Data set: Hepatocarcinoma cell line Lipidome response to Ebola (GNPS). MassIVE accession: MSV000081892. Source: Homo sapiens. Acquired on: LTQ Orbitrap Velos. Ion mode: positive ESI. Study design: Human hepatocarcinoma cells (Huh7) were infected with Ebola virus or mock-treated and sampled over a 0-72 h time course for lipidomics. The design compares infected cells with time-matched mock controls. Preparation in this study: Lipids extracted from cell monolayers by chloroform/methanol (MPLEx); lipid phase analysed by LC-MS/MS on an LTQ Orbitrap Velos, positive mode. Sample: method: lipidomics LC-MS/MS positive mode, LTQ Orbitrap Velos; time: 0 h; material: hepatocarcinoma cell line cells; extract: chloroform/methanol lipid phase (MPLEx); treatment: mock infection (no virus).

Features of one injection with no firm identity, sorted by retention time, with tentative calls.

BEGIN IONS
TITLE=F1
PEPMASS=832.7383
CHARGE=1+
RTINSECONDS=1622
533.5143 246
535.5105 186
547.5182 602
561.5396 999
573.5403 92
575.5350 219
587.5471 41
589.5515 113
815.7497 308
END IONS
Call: Tentative composition C52H98NO6+. A better scan would help confirm this.

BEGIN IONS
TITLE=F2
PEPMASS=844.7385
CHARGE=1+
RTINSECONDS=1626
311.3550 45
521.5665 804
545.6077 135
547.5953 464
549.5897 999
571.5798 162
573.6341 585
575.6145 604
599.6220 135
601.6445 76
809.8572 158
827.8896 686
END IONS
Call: Tentative composition C53H98NO6+.

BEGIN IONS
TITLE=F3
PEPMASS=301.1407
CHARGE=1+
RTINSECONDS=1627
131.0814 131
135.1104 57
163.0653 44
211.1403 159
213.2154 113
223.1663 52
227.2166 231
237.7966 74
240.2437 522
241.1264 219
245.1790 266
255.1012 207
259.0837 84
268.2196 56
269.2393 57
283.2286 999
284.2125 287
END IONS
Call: Ion formula C16H22NaO4+; adduct and structure open. This ion alone may not settle the call. Some main peaks are unassigned, so the spectrum may be mixed.

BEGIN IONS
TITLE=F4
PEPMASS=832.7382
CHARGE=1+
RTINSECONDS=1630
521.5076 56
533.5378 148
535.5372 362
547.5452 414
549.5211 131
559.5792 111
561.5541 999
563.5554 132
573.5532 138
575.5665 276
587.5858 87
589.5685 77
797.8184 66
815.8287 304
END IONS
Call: Tentative composition C52H98NO6+. A better scan would help confirm this.

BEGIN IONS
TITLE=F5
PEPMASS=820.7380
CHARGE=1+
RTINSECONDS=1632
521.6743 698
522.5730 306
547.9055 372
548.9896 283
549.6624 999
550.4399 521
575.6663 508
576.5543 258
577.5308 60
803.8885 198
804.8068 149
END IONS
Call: Tentative composition C51H98NO6+. Some main peaks are unassigned, so the spectrum may be mixed.

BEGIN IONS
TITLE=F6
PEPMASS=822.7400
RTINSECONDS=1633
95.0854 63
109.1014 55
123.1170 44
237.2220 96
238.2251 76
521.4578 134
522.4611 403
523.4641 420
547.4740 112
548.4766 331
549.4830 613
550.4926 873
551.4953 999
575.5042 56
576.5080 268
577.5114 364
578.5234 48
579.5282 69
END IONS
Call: Small ions: 109.1014 C8H13+, 95.0854 C7H11+. Formula: undetermined. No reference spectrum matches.

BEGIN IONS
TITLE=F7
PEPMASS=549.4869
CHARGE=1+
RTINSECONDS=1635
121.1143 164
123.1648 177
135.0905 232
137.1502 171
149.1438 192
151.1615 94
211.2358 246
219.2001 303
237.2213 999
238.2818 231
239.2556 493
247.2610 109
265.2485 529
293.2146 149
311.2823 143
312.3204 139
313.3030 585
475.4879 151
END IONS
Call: Tentative composition C35H65O4+.

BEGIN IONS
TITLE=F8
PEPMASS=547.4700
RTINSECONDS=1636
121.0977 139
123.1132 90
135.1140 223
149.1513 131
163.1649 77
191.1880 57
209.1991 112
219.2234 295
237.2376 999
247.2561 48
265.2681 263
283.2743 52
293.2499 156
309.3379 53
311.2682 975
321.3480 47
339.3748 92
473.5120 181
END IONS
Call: Tentative composition C35H63O4+. A better scan would help confirm this. Some main peaks are unassigned, so the spectrum may be mixed.

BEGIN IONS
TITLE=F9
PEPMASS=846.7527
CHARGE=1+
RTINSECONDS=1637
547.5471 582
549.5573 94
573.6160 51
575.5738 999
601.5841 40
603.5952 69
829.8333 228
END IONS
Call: Tentative composition C53H100NO6+. A better scan would help confirm this.

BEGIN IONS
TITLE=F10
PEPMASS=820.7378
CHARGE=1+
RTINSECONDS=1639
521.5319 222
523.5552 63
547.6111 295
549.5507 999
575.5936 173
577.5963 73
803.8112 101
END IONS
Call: Ion formula C51H98NO6+; adduct and structure open. A better scan would help confirm this. Estimated probability 0.98.

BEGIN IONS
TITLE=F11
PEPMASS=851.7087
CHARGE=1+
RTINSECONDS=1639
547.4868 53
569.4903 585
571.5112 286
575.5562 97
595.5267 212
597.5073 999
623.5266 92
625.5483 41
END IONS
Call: Ion C53H96NaO6+, likely [M+Na]+ of C53H96O6; structure open. Class: Glycerolipids. A better scan would help confirm this. Estimated probability 0.90.
Peak formulas, by exact mass: 623.5266: C38H71O6+ | 595.5267: C35H72NaO5+ | 575.5562: C42H71+ | 571.5112: C38H67O3+ | 569.4903: C36H66NaO3+ | 547.4868: C37H64NaO+

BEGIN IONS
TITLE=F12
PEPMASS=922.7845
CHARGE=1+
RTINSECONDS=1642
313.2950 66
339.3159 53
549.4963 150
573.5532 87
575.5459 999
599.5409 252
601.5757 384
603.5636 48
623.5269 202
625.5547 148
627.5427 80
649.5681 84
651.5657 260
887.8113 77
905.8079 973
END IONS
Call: Ion formula C59H104NO6+; adduct and structure open.

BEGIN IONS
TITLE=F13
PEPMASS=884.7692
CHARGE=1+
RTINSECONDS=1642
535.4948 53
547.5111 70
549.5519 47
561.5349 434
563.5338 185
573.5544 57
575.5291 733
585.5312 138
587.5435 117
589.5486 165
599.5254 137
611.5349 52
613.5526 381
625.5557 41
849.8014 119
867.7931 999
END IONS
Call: Tentative composition C56H102NO6+.

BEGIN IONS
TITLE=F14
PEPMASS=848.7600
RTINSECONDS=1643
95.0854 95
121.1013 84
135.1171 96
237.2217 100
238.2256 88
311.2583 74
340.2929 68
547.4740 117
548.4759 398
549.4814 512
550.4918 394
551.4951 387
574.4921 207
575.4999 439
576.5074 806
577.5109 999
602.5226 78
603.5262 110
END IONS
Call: Tentative composition C53H100NO6+. What was isolated is the M+2 isotope of that ion.

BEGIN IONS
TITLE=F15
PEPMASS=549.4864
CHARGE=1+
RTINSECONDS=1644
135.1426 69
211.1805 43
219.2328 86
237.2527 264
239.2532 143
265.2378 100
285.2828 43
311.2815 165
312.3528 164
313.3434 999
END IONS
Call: Ion formula C35H65O4+; adduct and structure open. A better scan would help confirm this.

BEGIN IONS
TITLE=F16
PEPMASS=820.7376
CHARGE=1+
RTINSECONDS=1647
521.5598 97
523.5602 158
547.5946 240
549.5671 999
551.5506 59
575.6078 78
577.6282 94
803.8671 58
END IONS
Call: Tentative composition C51H98NO6+. A better scan would help confirm this.

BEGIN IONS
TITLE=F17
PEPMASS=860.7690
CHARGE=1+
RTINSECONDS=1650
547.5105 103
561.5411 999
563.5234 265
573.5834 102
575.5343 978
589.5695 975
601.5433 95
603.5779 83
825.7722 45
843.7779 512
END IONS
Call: Tentative composition C54H102NO6+.

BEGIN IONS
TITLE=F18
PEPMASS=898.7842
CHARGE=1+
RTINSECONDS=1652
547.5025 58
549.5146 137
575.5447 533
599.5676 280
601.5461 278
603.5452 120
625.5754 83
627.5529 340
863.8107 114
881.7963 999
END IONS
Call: Tentative composition C57H104NO6+.

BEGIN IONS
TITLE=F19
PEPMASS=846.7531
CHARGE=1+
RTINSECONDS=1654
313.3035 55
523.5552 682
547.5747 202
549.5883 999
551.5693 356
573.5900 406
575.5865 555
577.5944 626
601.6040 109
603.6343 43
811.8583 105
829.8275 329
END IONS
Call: Tentative composition C53H100NO6+.

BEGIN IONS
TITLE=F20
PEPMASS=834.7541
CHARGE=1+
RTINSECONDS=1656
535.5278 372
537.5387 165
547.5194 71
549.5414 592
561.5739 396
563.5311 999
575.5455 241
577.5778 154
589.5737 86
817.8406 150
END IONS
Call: Tentative composition C52H100NO6+.

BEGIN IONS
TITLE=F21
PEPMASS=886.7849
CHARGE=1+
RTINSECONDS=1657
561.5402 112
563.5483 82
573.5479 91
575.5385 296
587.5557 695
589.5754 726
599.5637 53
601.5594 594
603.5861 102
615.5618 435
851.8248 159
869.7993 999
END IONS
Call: Tentative composition C56H104NO6+.

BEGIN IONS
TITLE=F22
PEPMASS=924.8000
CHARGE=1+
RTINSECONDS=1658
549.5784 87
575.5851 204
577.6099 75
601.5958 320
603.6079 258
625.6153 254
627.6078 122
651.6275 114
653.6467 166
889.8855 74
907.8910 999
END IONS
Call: Tentative composition C59H106NO6+.

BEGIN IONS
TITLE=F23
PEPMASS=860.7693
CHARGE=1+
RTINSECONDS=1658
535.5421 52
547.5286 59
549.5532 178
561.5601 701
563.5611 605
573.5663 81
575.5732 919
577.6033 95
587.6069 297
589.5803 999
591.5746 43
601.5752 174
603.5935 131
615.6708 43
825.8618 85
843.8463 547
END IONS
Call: Tentative composition C54H102NO6+.

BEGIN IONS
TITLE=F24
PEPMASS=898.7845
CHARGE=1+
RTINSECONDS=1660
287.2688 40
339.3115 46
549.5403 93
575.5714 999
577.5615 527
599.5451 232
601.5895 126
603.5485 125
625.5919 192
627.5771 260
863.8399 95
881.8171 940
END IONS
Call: Tentative composition C57H104NO6+.

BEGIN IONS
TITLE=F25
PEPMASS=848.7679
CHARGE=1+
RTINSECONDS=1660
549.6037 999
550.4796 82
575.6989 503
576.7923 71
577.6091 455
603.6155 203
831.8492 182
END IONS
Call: Tentative composition C53H102NO6+. A better scan would help confirm this.
